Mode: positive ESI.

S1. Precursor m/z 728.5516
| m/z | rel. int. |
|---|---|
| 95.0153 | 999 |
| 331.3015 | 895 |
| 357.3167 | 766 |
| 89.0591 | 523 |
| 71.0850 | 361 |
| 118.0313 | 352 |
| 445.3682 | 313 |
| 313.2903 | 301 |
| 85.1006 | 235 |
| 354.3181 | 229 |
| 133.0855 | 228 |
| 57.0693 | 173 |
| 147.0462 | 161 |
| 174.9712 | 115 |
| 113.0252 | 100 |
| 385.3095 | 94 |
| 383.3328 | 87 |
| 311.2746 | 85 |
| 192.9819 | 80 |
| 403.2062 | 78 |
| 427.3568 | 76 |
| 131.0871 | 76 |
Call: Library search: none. No formula scored well. Fragments with one fitting formula: 133.0855 C6H13O3+, 89.0591 C4H9O2+, 85.1006 C6H13+, 71.0850 C5H11+, 57.0693 C4H9+. Observed at 656 s.

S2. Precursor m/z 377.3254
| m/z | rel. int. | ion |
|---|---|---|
| 89.0592 | 999 |  |
| 133.0854 | 577 |  |
| 195.1221 | 253 | C8H19O5+ loss of C13H26 |
| 71.0851 | 164 | C5H11+ |
| 85.1007 | 162 | C6H13+ |
| 107.0698 | 119 | C4H11O3+ |
| 151.0959 | 118 | C6H15O4+ |
| 130.0852 | 86 |  |
| 297.2387 | 83 |  |
| 177.1117 | 82 |  |
| 57.0702 | 76 | C4H9+ |
Call: [M+H]+ of C21H44O5; a weak lead is 2-[2-[2-(2-tridecoxyethoxy)ethoxy]ethoxy]ethanol, CCCCCCCCCCCCCOCCOCCOCCOCCO or something close to it. Likely class: Organooxygen compounds. (p = 0.57). Observed at 637 s.
Ranked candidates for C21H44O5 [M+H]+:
  2-[2-[2-(2-tridecoxyethoxy)ethoxy]ethoxy]ethanol, CCCCCCCCCCCCCOCCOCCOCCOCCO (57%)
  something else (43%)

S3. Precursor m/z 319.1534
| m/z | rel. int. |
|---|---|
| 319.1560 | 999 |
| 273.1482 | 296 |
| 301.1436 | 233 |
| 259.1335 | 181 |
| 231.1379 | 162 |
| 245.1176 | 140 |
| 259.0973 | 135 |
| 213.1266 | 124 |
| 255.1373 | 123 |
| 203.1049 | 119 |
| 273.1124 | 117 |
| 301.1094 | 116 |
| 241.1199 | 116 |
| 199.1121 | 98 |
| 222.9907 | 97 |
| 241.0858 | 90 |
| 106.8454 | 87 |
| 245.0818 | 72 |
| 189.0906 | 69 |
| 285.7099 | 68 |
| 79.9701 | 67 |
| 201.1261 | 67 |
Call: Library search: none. No formula scored well. Losses from the precursor: CH2O2 to 273.1482, C2H6O to 273.1124, CH2O2 + H2O to 255.1373. Observed at 952 s.

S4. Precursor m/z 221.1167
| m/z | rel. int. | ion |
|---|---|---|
| 221.1157 | 999 | C13H17O3+ (precursor) |
| 165.0541 | 424 | C9H9O3+ loss of C4H8 |
| 179.1059 | 288 | C11H15O2+ loss of C2H2O |
| 203.1049 | 91 | C13H15O2+ loss of H2O |
| 193.1210 | 46 | C12H17O2+ loss of CO |
| 161.0944 | 46 |  |
| 175.1101 | 44 | C12H15O+ loss of CH2O2 |
| 137.0581 | 33 |  |
| 52.9117 | 23 |  |
| 56.9680 | 17 |  |
| 194.8243 | 16 |  |
| 105.0109 | 16 |  |
| 100.1289 | 15 |  |
| 55.9504 | 15 |  |
| 192.7911 | 15 |  |
| 59.9472 | 15 |  |
| 57.0698 | 14 |  |
| 58.9159 | 14 |  |
| 74.0648 | 14 |  |
| 72.0712 | 13 |  |
| 55.9308 | 13 |  |
Call: Tentative composition C13H17O3+. The call may need more than this one scan. (p = 0.77). Observed at 859 s.

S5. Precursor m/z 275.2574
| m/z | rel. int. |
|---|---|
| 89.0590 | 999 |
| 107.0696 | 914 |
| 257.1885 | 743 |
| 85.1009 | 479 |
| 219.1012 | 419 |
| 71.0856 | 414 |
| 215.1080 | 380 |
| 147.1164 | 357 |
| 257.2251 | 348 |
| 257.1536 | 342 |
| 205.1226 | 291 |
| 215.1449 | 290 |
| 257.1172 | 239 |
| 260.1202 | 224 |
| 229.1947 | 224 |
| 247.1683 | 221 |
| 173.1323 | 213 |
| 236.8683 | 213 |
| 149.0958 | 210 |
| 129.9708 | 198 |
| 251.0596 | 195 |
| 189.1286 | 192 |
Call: Tentative composition C16H35O3+. Observed at 619 s.

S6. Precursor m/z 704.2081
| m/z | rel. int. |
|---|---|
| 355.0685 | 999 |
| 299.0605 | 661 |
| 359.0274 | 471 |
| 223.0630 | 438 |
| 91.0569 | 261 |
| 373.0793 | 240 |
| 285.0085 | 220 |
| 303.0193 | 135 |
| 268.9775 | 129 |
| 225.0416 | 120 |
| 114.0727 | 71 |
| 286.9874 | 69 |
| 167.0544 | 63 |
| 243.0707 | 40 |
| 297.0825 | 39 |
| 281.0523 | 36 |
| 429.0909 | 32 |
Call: Reads as siloxane background ion. (p = 0.95). Observed at 736 s.

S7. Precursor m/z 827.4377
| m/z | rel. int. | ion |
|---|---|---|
| 425.2132 | 999 | C20H34NaO8+ |
| 365.1929 | 375 | C18H30NaO6+ |
| 355.1531 | 109 | C21H23O5+ |
| 325.1432 | 87 |  |
| 776.0578 | 65 |  |
| 233.0480 | 63 |  |
| 647.5184 | 61 |  |
| 182.0020 | 60 |  |
| 140.8801 | 60 |  |
| 128.8744 | 59 |  |
| 165.0903 | 56 | C10H13O2+ |
| 87.9996 | 55 |  |
| 720.2194 | 54 |  |
| 86.9536 | 52 |  |
Call: Tentative composition C40H68NaO16+. (p = 0.81). Observed at 611 s.

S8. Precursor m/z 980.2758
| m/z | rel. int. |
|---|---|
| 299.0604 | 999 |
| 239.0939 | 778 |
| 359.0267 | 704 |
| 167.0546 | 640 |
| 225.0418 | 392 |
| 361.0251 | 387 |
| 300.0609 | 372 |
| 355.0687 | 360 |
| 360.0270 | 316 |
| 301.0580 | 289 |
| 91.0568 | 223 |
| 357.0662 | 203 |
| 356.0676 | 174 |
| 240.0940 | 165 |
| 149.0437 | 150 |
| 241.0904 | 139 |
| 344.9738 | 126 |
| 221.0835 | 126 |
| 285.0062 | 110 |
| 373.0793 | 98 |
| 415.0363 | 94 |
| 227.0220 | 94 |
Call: Reads as siloxane background ion. (p = 0.95). Observed at 716 s.

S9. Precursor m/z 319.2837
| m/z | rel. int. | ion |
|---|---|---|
| 89.0592 | 999 |  |
| 151.0960 | 329 | C6H15O4+ loss of C12H24 |
| 133.0855 | 232 |  |
| 71.0851 | 195 | C5H11+ |
| 85.1007 | 188 | C6H13+ |
| 107.0697 | 107 | C4H11O3+ |
| 57.0702 | 97 | C4H9+ |
| 130.0860 | 72 |  |
| 109.1005 | 35 |  |
Call: Likely formula C18H38O4 ([M+H]+, ion C18H39O4+). Likely class: Organooxygen compounds. (p = 0.96). Observed at 655 s.
Ranked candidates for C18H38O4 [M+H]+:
  Triethylene Glycol Monododecyl Ether, CCCCCCCCCCCCOCCOCCOCCO (30%)
  something else (70%)

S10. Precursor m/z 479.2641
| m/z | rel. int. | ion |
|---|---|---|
| 399.3065 | 999 | C21H44NaO5+ loss of SO3 |
Call: [M+Na]+ of C21H44O8S; a weak lead is CCCCCCCCCCCCCOCCOCCOCCOCCOS(=O)(=O)O or something close to it. A better scan would help confirm this. (p = 0.66). Observed at 684 s.
Ranked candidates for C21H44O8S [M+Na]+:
  CCCCCCCCCCCCCOCCOCCOCCOCCOS(=O)(=O)O (66%)
  something else (34%)

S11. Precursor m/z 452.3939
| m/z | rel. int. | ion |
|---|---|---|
| 87.0436 | 999 | C4H7O2+ |
| 88.0470 | 329 |  |
| 89.0592 | 318 |  |
| 133.0851 | 313 |  |
| 242.2103 | 306 | C14H28NO2+ |
| 372.2083 | 285 |  |
| 210.1852 | 170 | C13H24NO+ |
| 71.0856 | 141 | C5H11+ |
| 239.1481 | 133 | C10H23O6+ |
| 85.1010 | 129 | C6H13+ |
| 111.0802 | 107 | C7H11O+ |
| 57.0702 | 97 | C4H9+ |
| 89.0481 | 89 |  |
| 86.1047 | 69 |  |
| 72.0888 | 68 |  |
| 263.2366 | 50 |  |
| 331.9454 | 42 |  |
| 164.0266 | 41 |  |
| 379.6513 | 40 |  |
| 432.3552 | 38 |  |
| 162.8928 | 38 |  |
| 226.9531 | 38 |  |
Call: Tentative composition C24H54NO6+. (p = 0.81). Observed at 653 s.

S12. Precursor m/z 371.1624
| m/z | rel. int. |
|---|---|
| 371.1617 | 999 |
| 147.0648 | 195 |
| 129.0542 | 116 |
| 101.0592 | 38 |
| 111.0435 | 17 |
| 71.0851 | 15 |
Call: Reads as siloxane background ion. A better scan would help confirm this. (p = 0.92). Observed at 687 s.

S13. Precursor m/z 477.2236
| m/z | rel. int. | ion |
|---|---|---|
| 477.2232 | 999 | C27H34NaO6+ (precursor) |
| 279.0620 | 749 | C15H12NaO4+ loss of C12H22O2 |
| 111.1164 | 195 | C8H15+ |
| 389.1714 | 179 | C23H26NaO4+ loss of C4H8O2 |
| 280.0654 | 113 |  |
| 390.1746 | 41 |  |
| 171.0048 | 35 |  |
| 69.0695 | 32 | C5H9+ |
| 91.0538 | 27 |  |
Call: [M+Na]+ of C27H34O6; a weak lead is CC(C)C(=O)OCC(C)(C)C(OC(=O)c1ccccc1C(=O)OCc1ccccc1)C(C)C or something close to it. Likely class: Benzene and substituted derivatives. (p = 0.56). Observed at 630 s.
Ranked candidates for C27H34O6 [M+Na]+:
  CC(C)C(=O)OCC(C)(C)C(OC(=O)c1ccccc1C(=O)OCc1ccccc1)C(C)C (56%)
  CCCC(=O)OCC(C)(C)C(OC(=O)c1ccccc1C(=O)OCc1ccccc1)C(C)C (8%)
  CC(C)C(=O)OC(C(C)C)C(C)(C)COC(=O)c1ccccc1C(=O)OCc1ccccc1 (in silico) (3%)
  something else (33%)

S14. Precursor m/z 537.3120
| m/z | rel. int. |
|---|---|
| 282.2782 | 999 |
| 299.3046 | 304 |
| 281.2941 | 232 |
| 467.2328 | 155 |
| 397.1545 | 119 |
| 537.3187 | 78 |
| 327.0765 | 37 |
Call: Tentative composition C33H46O4P+. A better scan would help confirm this. Much of the strong signal is not assigned to this ion. Observed at 720 s.

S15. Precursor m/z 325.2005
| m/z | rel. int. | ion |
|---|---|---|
| 237.1111 | 999 | C13H17O4+ loss of C5H12O |
| 209.1166 | 504 | C12H17O3+ loss of C6H12O2 |
| 269.1363 | 144 | C14H21O5+ loss of C4H8 |
| 293.1740 | 43 | C17H25O4+ loss of CH4O |
| 219.1011 | 41 |  |
| 278.8212 | 40 |  |
Call: Likely formula C18H28O5 ([M+H]+, ion C18H29O5+). A better scan would help confirm this. (p = 0.76). Observed at 867 s.

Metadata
Source given for the study: environmental samples
Instrument: Q Exactive
Run details: material: deep seawater dissolved organic matter; setting: California Current Ecosystem, deep water (>500 m)
Study: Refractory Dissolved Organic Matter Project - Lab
